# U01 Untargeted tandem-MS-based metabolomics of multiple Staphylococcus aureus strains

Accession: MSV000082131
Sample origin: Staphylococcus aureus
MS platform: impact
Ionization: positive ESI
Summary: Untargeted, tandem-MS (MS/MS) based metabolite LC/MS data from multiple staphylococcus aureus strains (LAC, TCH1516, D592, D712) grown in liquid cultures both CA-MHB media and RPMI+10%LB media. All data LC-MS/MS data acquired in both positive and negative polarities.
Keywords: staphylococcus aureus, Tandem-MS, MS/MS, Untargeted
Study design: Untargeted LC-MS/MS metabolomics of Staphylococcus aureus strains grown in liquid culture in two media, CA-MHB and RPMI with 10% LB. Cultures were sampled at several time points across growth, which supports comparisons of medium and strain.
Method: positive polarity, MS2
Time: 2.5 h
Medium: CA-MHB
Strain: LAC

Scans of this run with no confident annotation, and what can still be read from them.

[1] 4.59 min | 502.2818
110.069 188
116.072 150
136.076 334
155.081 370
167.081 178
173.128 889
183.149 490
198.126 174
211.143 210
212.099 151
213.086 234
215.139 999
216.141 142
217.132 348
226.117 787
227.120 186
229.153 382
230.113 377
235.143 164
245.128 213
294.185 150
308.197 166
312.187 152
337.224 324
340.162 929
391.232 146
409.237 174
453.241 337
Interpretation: Small ions: 136.076 C8H10NO+. Possible markers: 136.076 (tyrosine immonium). No formula scored well. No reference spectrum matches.

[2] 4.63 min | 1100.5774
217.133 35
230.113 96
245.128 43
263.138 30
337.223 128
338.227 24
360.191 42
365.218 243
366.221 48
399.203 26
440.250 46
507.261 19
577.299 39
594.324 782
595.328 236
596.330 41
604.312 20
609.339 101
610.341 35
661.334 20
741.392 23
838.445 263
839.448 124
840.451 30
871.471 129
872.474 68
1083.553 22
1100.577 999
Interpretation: Composition C55H78N11O13+; not identified further. Class: Carboxylic acids and derivatives. Estimated probability 0.98.

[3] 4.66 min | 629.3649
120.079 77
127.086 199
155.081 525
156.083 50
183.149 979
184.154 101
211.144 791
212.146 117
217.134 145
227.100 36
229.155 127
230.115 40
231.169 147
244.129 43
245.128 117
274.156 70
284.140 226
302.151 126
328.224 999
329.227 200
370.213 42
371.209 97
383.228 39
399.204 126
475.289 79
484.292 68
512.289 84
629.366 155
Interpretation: Fragment formulas: 211.144 C11H19N2O2+, 183.149 C10H19N2O+, 155.081 C7H11N2O2+, 127.086 C6H11N2O+. [M+H]+ of C32H48N6O7; a weak lead is CCC(C)C(NC(=O)C1CCCN1C(=O)C(Cc1ccccc1)NC(=O)C1CCCN1C(=O)CN)C(=O)NC(C(=O)O)C(C)C or something close to it. Class: Polypeptides. Estimated probability 0.52.
Structure candidates for C32H48N6O7 [M+H]+, most likely first: 42% CCC(C)C(NC(=O)C1CCCN1C(=O)C(Cc1ccccc1)NC(=O)C1CCCN1C(=O)CN)C(=O)NC(C(=O)O)C(C)C | 7% CC(C)CC(NC(=O)C1CCCN1C(=O)C(Cc1ccccc1)NC(=O)C1CCCN1C(=O)CN)C(=O)NC(C(=O)O)C(C)C (in silico) | 51% other

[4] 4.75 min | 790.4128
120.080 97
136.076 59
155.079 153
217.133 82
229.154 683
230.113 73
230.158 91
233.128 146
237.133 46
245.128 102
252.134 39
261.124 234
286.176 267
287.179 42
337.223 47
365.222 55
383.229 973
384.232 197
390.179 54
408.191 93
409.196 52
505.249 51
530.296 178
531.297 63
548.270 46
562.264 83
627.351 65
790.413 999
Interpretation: [M+H]+ of C41H55N7O9; probably CCC(C)C(NC(=O)C1CCCN1C(=O)CNC(=O)C1CCCN1C(=O)C(Cc1ccccc1)NC(=O)C1CCCN1C(=O)C(N)Cc1ccc(O)cc1)C(=O)O or a near isomer. Estimated probability 0.72.
Structure candidates for C41H55N7O9 [M+H]+, most likely first: 72% CCC(C)C(NC(=O)C1CCCN1C(=O)CNC(=O)C1CCCN1C(=O)C(Cc1ccccc1)NC(=O)C1CCCN1C(=O)C(N)Cc1ccc(O)cc1)C(=O)O | 28% other

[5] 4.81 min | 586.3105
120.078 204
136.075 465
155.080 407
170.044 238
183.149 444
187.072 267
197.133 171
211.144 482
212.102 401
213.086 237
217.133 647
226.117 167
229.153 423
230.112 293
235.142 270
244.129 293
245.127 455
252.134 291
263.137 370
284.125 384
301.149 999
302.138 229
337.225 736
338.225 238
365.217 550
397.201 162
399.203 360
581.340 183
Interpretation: No formula scored well. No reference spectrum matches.

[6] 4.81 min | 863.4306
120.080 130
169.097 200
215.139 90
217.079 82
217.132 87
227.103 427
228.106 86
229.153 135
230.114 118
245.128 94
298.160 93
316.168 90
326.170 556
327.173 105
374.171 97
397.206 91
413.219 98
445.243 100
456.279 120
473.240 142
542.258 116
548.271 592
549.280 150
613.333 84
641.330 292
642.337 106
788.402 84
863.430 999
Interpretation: Peaks explained: 229.153 C11H21N2O3+, 169.097 C8H13N2O2+. C43H59N8O11+; most likely C43H58N8O11 as [M+H]+. No structure assigned. Estimated probability 0.77.

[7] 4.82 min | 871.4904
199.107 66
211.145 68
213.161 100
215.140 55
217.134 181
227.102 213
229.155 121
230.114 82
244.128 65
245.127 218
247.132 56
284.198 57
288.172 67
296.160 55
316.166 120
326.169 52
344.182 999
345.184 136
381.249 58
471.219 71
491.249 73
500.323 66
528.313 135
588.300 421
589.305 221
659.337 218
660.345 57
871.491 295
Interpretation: C43H67N8O11+; most likely C43H66N8O11 as [M+H]+. No structure assigned. Estimated probability 0.75.

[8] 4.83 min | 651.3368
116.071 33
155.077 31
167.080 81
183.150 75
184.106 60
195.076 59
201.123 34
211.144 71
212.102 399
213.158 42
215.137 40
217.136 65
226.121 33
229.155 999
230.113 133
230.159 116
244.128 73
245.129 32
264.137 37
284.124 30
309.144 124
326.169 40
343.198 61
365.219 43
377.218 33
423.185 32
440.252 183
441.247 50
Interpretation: C30H47N6O10+; most likely C30H46N6O10 as [M+H]+. No structure assigned. This scan alone may not settle the call. Estimated probability 0.86.

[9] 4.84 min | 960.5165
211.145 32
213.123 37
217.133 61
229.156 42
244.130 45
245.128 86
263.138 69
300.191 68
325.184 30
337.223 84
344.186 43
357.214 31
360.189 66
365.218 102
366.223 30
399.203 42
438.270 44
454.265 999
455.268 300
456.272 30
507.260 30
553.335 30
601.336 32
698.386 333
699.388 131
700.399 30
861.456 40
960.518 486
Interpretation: Fragment formulas: 263.138 C14H19N2O3+, 245.128 C14H17N2O2+. C49H70N9O11+; most likely C49H69N9O11 as [M+H]+. No structure assigned. Estimated probability 0.87.

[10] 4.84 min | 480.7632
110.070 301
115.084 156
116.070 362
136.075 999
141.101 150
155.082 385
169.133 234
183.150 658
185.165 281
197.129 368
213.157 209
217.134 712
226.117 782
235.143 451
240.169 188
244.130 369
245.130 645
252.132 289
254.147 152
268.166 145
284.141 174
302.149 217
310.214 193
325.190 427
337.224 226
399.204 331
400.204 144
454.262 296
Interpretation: Small ions: 116.070 C5H10NO2+. No formula scored well. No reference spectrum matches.

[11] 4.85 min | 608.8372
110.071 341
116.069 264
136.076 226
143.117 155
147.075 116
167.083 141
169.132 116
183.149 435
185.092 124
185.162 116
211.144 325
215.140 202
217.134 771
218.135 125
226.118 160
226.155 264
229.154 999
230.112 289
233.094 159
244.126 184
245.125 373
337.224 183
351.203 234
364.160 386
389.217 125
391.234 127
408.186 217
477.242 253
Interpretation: Small ions: 147.075 C5H11N2O3+, 116.069 C5H10NO2+. No formula scored well. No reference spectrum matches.

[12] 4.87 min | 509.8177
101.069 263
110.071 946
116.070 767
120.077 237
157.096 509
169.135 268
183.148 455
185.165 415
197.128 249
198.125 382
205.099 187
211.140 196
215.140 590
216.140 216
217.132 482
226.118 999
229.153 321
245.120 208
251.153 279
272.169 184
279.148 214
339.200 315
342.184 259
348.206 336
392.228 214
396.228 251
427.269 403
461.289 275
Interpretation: Small ions: 116.070 C5H10NO2+, 101.069 C4H9N2O+. No formula scored well. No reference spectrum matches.

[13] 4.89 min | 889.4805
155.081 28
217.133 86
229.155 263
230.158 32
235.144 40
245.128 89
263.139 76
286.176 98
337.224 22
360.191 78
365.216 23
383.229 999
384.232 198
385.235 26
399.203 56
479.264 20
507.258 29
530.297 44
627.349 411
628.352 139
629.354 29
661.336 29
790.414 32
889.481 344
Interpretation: Fragments: 263.139 C14H19N2O3+, 235.144 C13H19N2O2+, 229.155 C11H21N2O3+, 217.133 C13H17N2O+. [M+H]+ of C46H64N8O10; a weak lead is CCC(C)C(NC(=O)C1CCCN1C(=O)CNC(=O)C1CCCN1C(=O)C(Cc1ccccc1)NC(=O)C1CCCN1C(=O)C(Cc1ccc(O)cc1)NC(=O)C(N)C(C)C)C(=O)O or something close to it. Class: Carboxylic acids and derivatives. Estimated probability 0.51.
Structure candidates for C46H64N8O10 [M+H]+, most likely first: 38% CCC(C)C(NC(=O)C1CCCN1C(=O)CNC(=O)C1CCCN1C(=O)C(Cc1ccccc1)NC(=O)C1CCCN1C(=O)C(Cc1ccc(O)cc1)NC(=O)C(N)C(C)C)C(=O)O | 62% other

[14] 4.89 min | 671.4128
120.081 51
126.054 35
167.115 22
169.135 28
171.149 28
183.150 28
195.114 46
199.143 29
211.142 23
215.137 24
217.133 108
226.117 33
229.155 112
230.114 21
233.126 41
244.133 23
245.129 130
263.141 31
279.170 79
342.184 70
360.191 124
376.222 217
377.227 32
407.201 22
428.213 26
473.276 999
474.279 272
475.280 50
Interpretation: Peaks explained: 473.276 C25H37N4O5+, 245.129 C14H17N2O2+. [M+H]+ of C35H54N6O7; a weak lead is CC(C)CC(NC(=O)C(Cc1ccccc1)NC(=O)C1CCCN1C(=O)C1CCCN1C(=O)C(NC(=O)C(N)C(C)C)C(C)C)C(=O)O or something close to it. Class: Polypeptides. Estimated probability 0.57.
Structure candidates for C35H54N6O7 [M+H]+, most likely first: 57% CC(C)CC(NC(=O)C(Cc1ccccc1)NC(=O)C1CCCN1C(=O)C1CCCN1C(=O)C(NC(=O)C(N)C(C)C)C(C)C)C(=O)O | 5% CCC(C)C(NC(=O)C(Cc1ccccc1)NC(=O)C1CCCN1C(=O)C1CCCN1C(=O)C(NC(=O)C(N)C(C)C)C(C)C)C(=O)O (in silico) | 38% other

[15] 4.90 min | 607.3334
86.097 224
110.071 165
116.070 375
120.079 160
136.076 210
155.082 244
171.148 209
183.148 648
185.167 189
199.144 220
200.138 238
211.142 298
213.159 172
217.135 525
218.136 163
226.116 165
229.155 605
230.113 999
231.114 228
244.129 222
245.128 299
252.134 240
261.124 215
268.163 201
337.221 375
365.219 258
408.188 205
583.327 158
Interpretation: Small ions: 116.070 C5H10NO2+, 86.097 C5H12N+. Possible markers: 86.097 (leucine or isoleucine immonium). No formula scored well. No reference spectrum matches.

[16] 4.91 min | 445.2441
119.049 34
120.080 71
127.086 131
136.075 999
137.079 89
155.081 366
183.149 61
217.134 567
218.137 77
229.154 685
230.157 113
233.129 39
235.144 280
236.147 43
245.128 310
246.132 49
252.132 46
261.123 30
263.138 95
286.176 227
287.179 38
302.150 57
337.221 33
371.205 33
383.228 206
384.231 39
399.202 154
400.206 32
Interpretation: Precursor loses C2H6O to 399.202. Small ions: 120.080 C8H10N+. Ranked ion formulas (unconfirmed): C23H33N4O5+, score 0.12. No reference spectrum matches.

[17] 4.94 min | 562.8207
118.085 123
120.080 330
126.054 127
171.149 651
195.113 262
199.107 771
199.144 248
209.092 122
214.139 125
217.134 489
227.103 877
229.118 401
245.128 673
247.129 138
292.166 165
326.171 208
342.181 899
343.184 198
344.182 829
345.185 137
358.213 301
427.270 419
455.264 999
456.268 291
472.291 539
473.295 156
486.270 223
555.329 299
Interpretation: Small ions: 118.085 C5H12NO2+. No formula scored well. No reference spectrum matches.

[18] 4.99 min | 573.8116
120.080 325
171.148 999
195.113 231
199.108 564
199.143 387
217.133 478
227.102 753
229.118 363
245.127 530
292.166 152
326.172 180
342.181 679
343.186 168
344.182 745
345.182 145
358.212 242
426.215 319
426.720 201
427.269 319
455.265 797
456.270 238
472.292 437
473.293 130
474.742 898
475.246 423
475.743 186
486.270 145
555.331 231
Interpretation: Small ions: 120.080 C8H10N+. Possible markers: 120.080 (phenylalanine immonium). No formula scored well. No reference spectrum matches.

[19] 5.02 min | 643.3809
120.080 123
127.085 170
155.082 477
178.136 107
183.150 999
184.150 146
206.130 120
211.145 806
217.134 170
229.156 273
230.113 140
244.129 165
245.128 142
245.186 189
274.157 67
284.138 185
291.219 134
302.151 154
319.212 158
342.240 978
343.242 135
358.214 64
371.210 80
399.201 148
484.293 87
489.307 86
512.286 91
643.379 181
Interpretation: Main product ions: 211.145 C11H19N2O2+, 183.150 C10H19N2O+, 155.082 C7H11N2O2+. [M+H]+ of C33H50N6O7; a weak lead is CCC(C)C(NC(=O)C1CCCN1C(=O)C(Cc1ccccc1)NC(=O)C1CCCN1C(=O)CN)C(=O)NC(CC(C)C)C(=O)O or something close to it. Class: Polypeptides. Estimated probability 0.51.
Structure candidates for C33H50N6O7 [M+H]+, most likely first: 9% CCC(C)C(NC(=O)C(NC(=O)C1CCCN1C(=O)C(Cc1ccccc1)NC(=O)C1CCCN1C(=O)CN)C(C)CC)C(=O)O | 3% CCC(C)C(NC(=O)C1CCCN1C(=O)C(Cc1ccccc1)NC(=O)C1CCCN1C(=O)CN)C(=O)NC(CC(C)C)C(=O)O | 88% other
